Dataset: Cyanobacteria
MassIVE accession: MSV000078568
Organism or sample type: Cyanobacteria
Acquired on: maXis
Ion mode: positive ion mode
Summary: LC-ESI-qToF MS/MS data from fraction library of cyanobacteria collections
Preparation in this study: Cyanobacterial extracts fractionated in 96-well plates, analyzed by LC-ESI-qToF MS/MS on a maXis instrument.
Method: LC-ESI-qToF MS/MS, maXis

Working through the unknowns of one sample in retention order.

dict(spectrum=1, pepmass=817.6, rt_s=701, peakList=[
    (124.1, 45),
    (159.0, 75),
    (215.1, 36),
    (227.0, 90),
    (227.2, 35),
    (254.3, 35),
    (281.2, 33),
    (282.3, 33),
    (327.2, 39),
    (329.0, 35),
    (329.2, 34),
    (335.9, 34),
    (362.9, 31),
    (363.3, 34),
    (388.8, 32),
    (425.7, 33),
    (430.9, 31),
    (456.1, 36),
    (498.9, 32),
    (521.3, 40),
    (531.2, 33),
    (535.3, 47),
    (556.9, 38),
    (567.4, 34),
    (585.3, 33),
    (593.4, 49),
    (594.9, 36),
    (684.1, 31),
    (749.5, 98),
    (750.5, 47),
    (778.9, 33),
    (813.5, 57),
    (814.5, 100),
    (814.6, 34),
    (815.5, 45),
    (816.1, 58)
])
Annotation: Tentative composition C45H90N2O8P+. Another ion of the same compound would help confirm this.

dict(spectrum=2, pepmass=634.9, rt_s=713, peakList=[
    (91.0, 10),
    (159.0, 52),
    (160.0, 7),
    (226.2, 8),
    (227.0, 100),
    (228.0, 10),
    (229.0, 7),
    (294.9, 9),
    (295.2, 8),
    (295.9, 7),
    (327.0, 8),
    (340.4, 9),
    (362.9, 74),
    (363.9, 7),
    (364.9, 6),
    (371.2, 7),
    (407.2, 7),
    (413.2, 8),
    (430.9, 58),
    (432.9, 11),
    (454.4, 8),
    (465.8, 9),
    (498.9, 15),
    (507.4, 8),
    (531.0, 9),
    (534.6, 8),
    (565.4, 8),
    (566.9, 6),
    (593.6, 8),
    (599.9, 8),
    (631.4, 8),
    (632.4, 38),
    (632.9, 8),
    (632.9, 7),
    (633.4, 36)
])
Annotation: Likely inorganic or metal-containing ion. A better scan would help confirm this.

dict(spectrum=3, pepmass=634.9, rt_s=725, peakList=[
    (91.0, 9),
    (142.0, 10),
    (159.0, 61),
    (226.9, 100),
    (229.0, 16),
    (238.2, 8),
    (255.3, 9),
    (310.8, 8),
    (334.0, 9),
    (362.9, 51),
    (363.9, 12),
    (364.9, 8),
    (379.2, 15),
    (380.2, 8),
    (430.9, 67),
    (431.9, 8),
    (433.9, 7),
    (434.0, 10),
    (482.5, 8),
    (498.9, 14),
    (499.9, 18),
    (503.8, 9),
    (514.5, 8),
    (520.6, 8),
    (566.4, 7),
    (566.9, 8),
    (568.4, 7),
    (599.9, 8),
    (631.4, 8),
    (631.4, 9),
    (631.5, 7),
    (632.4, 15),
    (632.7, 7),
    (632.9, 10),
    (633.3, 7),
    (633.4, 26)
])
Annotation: Likely inorganic or metal-containing ion. A better scan would help confirm this.

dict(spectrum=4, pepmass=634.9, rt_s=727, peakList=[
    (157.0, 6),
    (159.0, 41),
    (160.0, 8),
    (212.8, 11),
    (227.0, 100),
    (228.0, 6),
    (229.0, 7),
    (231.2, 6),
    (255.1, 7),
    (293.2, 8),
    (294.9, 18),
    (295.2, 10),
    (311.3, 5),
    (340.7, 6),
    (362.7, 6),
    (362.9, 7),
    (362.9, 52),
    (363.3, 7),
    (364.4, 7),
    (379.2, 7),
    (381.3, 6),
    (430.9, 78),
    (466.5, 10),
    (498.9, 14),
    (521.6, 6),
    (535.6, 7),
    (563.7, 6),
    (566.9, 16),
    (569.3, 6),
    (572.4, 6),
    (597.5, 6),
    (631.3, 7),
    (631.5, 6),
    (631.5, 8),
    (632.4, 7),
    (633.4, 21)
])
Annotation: Likely inorganic or metal-containing ion.
